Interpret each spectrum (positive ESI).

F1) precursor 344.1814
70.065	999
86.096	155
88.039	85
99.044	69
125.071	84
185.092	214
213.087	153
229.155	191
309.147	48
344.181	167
Tentatively Asp-Pro-Ile, CCC(C)C(NC(=O)C1CCCN1C(=O)C(N)CC(=O)O)C(=O)O or a related isomer (C15H25N3O6, [M+H]+). Class: Carboxylic acids and derivatives. Elutes at 208 s.
Peaks:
70.065 C4H8N+
86.096 C5H12N+
88.039 C3H6NO2+
99.044 C5H7O2+
125.071 C6H9N2O+
185.092 C8H13N2O3+
213.087 C9H13N2O4+
229.155 C11H21N2O3+
344.181 precursor
Ranked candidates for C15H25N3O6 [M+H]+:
Asp-Pro-Ile, CCC(C)C(NC(=O)C1CCCN1C(=O)C(N)CC(=O)O)C(=O)O 24%
Asp-Pro-Leu, CC(C)CC(NC(=O)C1CCCN1C(=O)C(N)CC(=O)O)C(=O)O 16%
other 60%

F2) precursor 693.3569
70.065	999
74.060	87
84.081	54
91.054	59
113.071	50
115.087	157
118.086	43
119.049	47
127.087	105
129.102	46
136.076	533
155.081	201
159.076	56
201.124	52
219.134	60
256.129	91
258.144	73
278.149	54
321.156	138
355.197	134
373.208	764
C31H49N8O10+; most likely C31H48N8O10 as [M+H]+. No structure assigned. Class: Carboxylic acids and derivatives. Elutes at 208 s.
Peaks:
70.065 C4H8N+
74.060 C3H8NO+
84.081 C5H10N+
91.054 C7H7+
113.071 C5H9N2O+
115.087 C5H11N2O+
118.086 C5H12NO2+
119.049 C8H7O+
127.087 C6H11N2O+
129.102 C6H13N2O+
136.076 C8H10NO+
155.081 C7H11N2O2+
159.076 C6H11N2O3+
201.124 C9H17N2O3+
219.134 C9H19N2O4+
256.129 C11H18N3O4+
258.144 C11H20N3O4+
278.149 C14H20N3O3+

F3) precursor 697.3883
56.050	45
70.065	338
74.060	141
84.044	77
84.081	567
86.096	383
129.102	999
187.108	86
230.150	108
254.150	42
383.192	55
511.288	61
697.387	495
By mass alone: 129.102 C6H13N2O+, 86.096 C5H12N+, 84.081 C5H10N+, 84.044 C4H6NO+, 74.060 C3H8NO+, 70.065 C4H8N+. Often a marker: 86.096 (leucine or isoleucine immonium), 84.081 (lysine or pipecolate immonium), 70.065 (proline immonium); isomers are possible. Elutes at 208 s.

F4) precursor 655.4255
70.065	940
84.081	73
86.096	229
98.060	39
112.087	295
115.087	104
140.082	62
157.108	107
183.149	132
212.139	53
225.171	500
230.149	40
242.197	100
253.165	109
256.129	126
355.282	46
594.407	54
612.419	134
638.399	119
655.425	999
Tentative formulas, best first: C37H59N4O4S+ (score 0.12, explains 96%); C31H60N4NaO9+ (score 0.08, explains 96%). Losses from the precursor: NH3 to 638.399, HNCO to 612.419. By mass alone: 157.108 C6H13N4O+, 140.082 C6H10N3O+, 115.087 C5H11N2O+, 112.087 C5H10N3+, 86.096 C5H12N+, 84.081 C5H10N+, 70.065 C4H8N+. Often a marker: 86.096 (leucine or isoleucine immonium), 70.065 (proline immonium); isomers are possible. Elutes at 208 s.

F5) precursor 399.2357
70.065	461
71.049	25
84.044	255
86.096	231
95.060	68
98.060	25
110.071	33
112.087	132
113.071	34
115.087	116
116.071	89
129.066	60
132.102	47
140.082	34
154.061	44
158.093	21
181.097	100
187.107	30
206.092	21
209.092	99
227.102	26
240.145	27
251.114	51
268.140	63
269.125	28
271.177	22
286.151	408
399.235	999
Reads as magnesium adduct ion (MgC18H35N2O6+). Elutes at 209 s.

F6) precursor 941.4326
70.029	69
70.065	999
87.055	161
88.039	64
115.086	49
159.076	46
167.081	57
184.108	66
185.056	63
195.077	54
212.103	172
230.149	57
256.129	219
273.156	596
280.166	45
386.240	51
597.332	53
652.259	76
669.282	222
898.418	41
By mass alone: 167.081 C8H11N2O2+, 88.039 C3H6NO2+, 87.055 C3H7N2O+, 70.065 C4H8N+, 70.029 C3H4NO+. Often a marker: 70.065 (proline immonium); isomers are possible. Elutes at 210 s.

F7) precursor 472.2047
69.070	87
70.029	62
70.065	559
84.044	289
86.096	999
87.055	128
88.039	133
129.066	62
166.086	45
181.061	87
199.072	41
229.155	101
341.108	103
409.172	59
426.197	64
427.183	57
Tentative formulas, best first: C19H30N5O9+ (score 0.13, explains 100%). By mass alone: 129.066 C5H9N2O2+, 88.039 C3H6NO2+, 87.055 C3H7N2O+, 86.096 C5H12N+, 84.044 C4H6NO+, 70.065 C4H8N+, 70.029 C3H4NO+, 69.070 C5H9+. Often a marker: 86.096 (leucine or isoleucine immonium), 84.044 (glutamate or glutamine fragment), 70.065 (proline immonium); isomers are possible. Elutes at 211 s.

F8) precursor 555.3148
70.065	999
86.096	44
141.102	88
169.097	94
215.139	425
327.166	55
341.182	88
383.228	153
C25H43N6O8+; most likely C25H42N6O8 as [M+H]+. No structure assigned. Class: Polypeptides. Elutes at 212 s.
Peaks:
70.065 C4H8N+
86.096 C5H12N+
141.102 C7H13N2O+
169.097 C8H13N2O2+
215.139 C10H19N2O3+
327.166 C14H23N4O5+
341.182 C15H25N4O5+
383.228 C18H31N4O5+

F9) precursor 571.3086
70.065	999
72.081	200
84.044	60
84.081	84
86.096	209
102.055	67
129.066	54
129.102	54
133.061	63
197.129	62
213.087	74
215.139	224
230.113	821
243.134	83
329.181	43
Tentative formulas, best first: C25H43N6O9+ (score 0.26, explains 98%). By mass alone: 129.102 C6H13N2O+, 129.066 C5H9N2O2+, 102.055 C4H8NO2+, 86.096 C5H12N+, 84.081 C5H10N+, 84.044 C4H6NO+, 72.081 C4H10N+, 70.065 C4H8N+. Often a marker: 86.096 (leucine or isoleucine immonium), 70.065 (proline immonium); isomers are possible. Elutes at 212 s.

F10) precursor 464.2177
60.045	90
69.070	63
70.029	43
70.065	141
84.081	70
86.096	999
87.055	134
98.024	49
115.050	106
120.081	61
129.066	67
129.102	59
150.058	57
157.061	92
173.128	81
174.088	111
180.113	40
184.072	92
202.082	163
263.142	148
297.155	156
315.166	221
C18H34N5O7S+; most likely C18H33N5O7S as [M+H]+. No structure assigned. Class: Polypeptides. Elutes at 214 s.
Peaks:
60.045 C2H6NO+
69.070 C5H9+
70.029 C3H4NO+
70.065 C4H8N+
84.081 C5H10N+
86.096 C5H12N+
87.055 C3H7N2O+
98.024 C4H4NO2+
115.050 C4H7N2O2+
120.081 C8H10N+
129.066 C5H9N2O2+
129.102 C6H13N2O+
150.058 C5H12NO2S+
157.061 C6H9N2O3+
173.128 C8H17N2O2+
174.088 C6H12N3O3+
180.113 C9H14N3O+
184.072 C7H10N3O3+
202.082 C7H12N3O4+
263.142 C11H23N2O3S+
297.155 C13H21N4O4+
315.166 C13H23N4O5+
Ranked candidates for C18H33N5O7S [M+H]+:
CCC(C)C(NC(=O)C(CO)NC(=O)C(N)CC(N)=O)C(=O)NC(CCSC)C(=O)O (in silico) 10%
CSCCC(NC(=O)C(CC(C)C)NC(=O)C(CO)NC(=O)C(N)CC(N)=O)C(=O)O (in silico) 6%
other 84%

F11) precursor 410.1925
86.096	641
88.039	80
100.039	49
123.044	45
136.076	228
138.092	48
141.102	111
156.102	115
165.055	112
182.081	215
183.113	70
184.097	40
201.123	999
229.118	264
Tentatively Asp-Ile-Tyr, CCC(C)C(NC(=O)C(N)CC(=O)O)C(=O)NC(Cc1ccc(O)cc1)C(=O)O or a related isomer (C19H27N3O7, [M+H]+). Class: Polypeptides. Elutes at 217 s.
Peaks:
86.096 C5H12N+
88.039 C3H6NO2+
100.039 C4H6NO2+
123.044 C7H7O2+
136.076 C8H10NO+
138.092 C8H12NO+
141.102 C7H13N2O+
156.102 C8H14NO2+
165.055 C9H9O3+
182.081 C9H12NO3+
183.113 C9H15N2O2+
184.097 C9H14NO3+
201.123 C9H17N2O3+
229.118 C10H17N2O4+
Ranked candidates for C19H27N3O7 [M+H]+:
Asp-Ile-Tyr, CCC(C)C(NC(=O)C(N)CC(=O)O)C(=O)NC(Cc1ccc(O)cc1)C(=O)O 32%
Asp-Leu-Tyr, CC(C)CC(NC(=O)C(N)CC(=O)O)C(=O)NC(Cc1ccc(O)cc1)C(=O)O 8%
other 60%

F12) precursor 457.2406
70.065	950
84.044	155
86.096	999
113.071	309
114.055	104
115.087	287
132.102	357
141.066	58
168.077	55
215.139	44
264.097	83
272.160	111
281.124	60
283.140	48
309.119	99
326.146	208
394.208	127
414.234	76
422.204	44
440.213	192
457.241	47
Ion formula probably C19H33N6O7+. Elutes at 217 s.
Peaks:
70.065 C4H8N+
84.044 C4H6NO+
86.096 C5H12N+
113.071 C5H9N2O+
114.055 C5H8NO2+
115.087 C5H11N2O+
132.102 C6H14NO2+
141.066 C6H9N2O2+
168.077 C7H10N3O2+
215.139 C10H19N2O3+
264.097 C12H14N3O4+
272.160 C12H22N3O4+
281.124 C12H17N4O4+
283.140 C12H19N4O4+
309.119 C13H17N4O5+
326.146 C13H20N5O5+
394.208 C18H28N5O5+
414.234 C18H32N5O6+
422.204 C19H28N5O6+
440.213 C19H30N5O7+
457.241 precursor

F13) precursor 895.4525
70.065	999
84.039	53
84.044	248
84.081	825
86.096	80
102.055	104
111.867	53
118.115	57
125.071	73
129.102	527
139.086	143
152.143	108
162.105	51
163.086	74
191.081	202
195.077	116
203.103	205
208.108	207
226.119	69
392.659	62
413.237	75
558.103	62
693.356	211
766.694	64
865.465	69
C39H63N10O14+; most likely C39H62N10O14 as [M+H]+. No structure assigned. Elutes at 219 s.
Peaks:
70.065 C4H8N+
84.044 C4H6NO+
84.081 C5H10N+
86.096 C5H12N+
102.055 C4H8NO2+
125.071 C6H9N2O+
129.102 C6H13N2O+
139.086 C7H11N2O+
152.143 C10H18N+
163.086 C9H11N2O+
191.081 C10H11N2O2+
195.077 C9H11N2O3+
203.103 C8H15N2O4+
208.108 C10H14N3O2+
226.119 C10H16N3O3+

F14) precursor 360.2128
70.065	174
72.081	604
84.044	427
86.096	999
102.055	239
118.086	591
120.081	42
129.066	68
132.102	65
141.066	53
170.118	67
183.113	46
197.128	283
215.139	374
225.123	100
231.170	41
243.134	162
Tentatively Glu-Ile-Val, CCC(C)C(NC(=O)C(N)CCC(=O)O)C(=O)NC(C(=O)O)C(C)C or a related isomer (C16H29N3O6, [M+H]+). Class: Polypeptides. Elutes at 219 s.
Peaks:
70.065 C4H8N+
72.081 C4H10N+
84.044 C4H6NO+
86.096 C5H12N+
102.055 C4H8NO2+
118.086 C5H12NO2+
120.081 C8H10N+
129.066 C5H9N2O2+
132.102 C6H14NO2+
141.066 C6H9N2O2+
170.118 C9H16NO2+
183.113 C9H15N2O2+
197.128 C10H17N2O2+
215.139 C10H19N2O3+
225.123 C11H17N2O3+
231.170 C11H23N2O3+
243.134 C11H19N2O4+
Ranked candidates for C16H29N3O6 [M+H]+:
Glu-Ile-Val, CCC(C)C(NC(=O)C(N)CCC(=O)O)C(=O)NC(C(=O)O)C(C)C 34%
Glu-Leu-Val, CC(C)CC(NC(=O)C(N)CCC(=O)O)C(=O)NC(C(=O)O)C(C)C 9%
other 57%

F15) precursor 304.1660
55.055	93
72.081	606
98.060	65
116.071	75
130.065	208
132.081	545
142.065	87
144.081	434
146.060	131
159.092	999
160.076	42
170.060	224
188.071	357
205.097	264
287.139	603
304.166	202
[M+H]+ of C16H21N3O3; probably Val-trp, CC(C)C(N)C(=O)NC(Cc1c[nH]c2ccccc12)C(=O)O or a near isomer. Class: Carboxylic acids and derivatives. Elutes at 221 s.
Peaks:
55.055 C4H7+
72.081 C4H10N+
98.060 C5H8NO+
116.071 C5H10NO2+
130.065 C9H8N+
132.081 C9H10N+
142.065 C10H8N+
144.081 C10H10N+
146.060 C9H8NO+
159.092 C10H11N2+
160.076 C10H10NO+
170.060 C11H8NO+
188.071 C11H10NO2+
205.097 C11H13N2O2+
287.139 C16H19N2O3+
304.166 precursor
Ranked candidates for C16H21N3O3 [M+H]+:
Val-trp, CC(C)C(N)C(=O)NC(Cc1c[nH]c2ccccc12)C(=O)O 73%
tryptophylvaline, CC(C)C(NC(=O)C(N)Cc1c[nH]c2ccccc12)C(=O)O 4%
2-(2-aminopentanoylamino)-3-(1H-indol-3-yl)propanoic acid, CCCC(N)C(=O)NC(Cc1c[nH]c2ccccc12)C(=O)O 3%
other 20%

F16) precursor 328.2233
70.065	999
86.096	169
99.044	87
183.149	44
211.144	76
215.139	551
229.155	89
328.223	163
Tentatively CCC(C)C(NC(=O)C1CCCN1C(=O)C(N)C(C)C)C(=O)O or a related isomer (C16H29N3O4, [M+H]+). Elutes at 221 s.
Peaks:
70.065 C4H8N+
86.096 C5H12N+
99.044 C5H7O2+
183.149 C10H19N2O+
211.144 C11H19N2O2+
215.139 C10H19N2O3+
229.155 C11H21N2O3+
328.223 precursor
Ranked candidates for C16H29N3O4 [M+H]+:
Ile-Pro-Val, CCC(C)C(N)C(=O)N1CCCC1C(=O)NC(C(=O)O)C(C)C 28%
Leu-Pro-Val, CC(C)CC(N)C(=O)N1CCCC1C(=O)NC(C(=O)O)C(C)C 10%
CCC(C)C(NC(=O)C1CCCN1C(=O)C(N)C(C)C)C(=O)O 3%
other 59%

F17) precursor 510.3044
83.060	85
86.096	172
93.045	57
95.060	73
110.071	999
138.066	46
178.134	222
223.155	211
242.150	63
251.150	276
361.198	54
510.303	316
C23H40N7O6+; most likely C23H39N7O6 as [M+H]+. No structure assigned. Elutes at 222 s.
Peaks:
83.060 C4H7N2+
86.096 C5H12N+
93.045 C5H5N2+
95.060 C5H7N2+
110.071 C5H8N3+
138.066 C6H8N3O+
178.134 C10H16N3+
223.155 C11H19N4O+
242.150 C11H20N3O3+
361.198 C17H25N6O3+
510.303 precursor

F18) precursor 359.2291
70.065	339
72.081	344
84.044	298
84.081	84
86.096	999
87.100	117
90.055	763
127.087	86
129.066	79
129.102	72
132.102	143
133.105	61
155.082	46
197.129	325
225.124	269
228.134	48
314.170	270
Ion formula probably C16H31N4O5+. Elutes at 222 s.
Peaks:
70.065 C4H8N+
72.081 C4H10N+
84.044 C4H6NO+
84.081 C5H10N+
86.096 C5H12N+
90.055 C3H8NO2+
127.087 C6H11N2O+
129.066 C5H9N2O2+
129.102 C6H13N2O+
132.102 C6H14NO2+
155.082 C7H11N2O2+
197.129 C10H17N2O2+
225.124 C11H17N2O3+
228.134 C10H18N3O3+
314.170 C14H24N3O5+

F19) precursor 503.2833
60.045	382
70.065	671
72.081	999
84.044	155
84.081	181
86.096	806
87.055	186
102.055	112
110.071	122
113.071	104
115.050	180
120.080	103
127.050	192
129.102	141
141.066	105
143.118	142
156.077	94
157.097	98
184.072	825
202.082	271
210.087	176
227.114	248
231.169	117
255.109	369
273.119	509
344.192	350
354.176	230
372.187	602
By mass alone: 156.077 C6H10N3O2+, 143.118 C7H15N2O+, 141.066 C6H9N2O2+, 129.102 C6H13N2O+, 127.050 C5H7N2O2+, 120.080 C8H10N+, 115.050 C4H7N2O2+, 113.071 C5H9N2O+, 110.071 C5H8N3+, 102.055 C4H8NO2+, 87.055 C3H7N2O+, 86.096 C5H12N+, 84.081 C5H10N+, 84.044 C4H6NO+, 72.081 C4H10N+, 70.065 C4H8N+, 60.045 C2H6NO+. Often a marker: 84.081 (lysine or pipecolate immonium), 84.044 (glutamate or glutamine fragment), 70.065 (proline immonium); isomers are possible. Elutes at 223 s.

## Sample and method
Organism or sample type: Homo sapiens
Instrument: Q Exactive
Treatment: after Trikafta
Clinical group: cystic fibrosis
Data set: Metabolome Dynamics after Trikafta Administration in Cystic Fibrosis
Keywords: Cystic fibrosis, TRIKAFTA
